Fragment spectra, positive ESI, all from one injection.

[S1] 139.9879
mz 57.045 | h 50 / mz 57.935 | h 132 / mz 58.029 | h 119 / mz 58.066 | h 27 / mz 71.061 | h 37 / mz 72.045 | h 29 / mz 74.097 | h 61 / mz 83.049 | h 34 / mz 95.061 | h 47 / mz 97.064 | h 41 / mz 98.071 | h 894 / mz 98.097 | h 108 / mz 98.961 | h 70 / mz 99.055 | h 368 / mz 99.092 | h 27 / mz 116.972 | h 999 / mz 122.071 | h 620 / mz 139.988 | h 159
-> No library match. Formula: undetermined. Eluted at 384 s.

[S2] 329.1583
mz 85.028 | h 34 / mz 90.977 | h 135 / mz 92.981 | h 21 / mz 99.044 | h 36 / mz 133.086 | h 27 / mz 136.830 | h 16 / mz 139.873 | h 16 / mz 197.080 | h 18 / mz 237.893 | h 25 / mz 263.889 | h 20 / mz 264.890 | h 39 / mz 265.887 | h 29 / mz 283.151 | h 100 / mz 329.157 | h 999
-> Best ion formula, uncertain: C14H26NaO7+. Another ion of the same compound would help confirm this. Eluted at 384 s.

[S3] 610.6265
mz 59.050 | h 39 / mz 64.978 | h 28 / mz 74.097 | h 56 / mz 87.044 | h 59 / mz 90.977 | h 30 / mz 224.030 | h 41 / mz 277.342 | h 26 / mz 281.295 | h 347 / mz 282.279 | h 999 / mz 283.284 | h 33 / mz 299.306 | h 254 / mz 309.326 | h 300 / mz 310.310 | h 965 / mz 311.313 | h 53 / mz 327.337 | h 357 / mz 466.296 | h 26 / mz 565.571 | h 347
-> Best ion formula, uncertain: C38H80N3O2+. Another ion of the same compound would help confirm this. Eluted at 385 s.

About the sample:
Organism: Homo sapiens
Instrument: Q Exactive
Clinical group: healthy
Extract: methanol
Material: urine
Method: C18 positive ESI, Q Exactive
Study: Amerindians UrbanizationGradient
Repository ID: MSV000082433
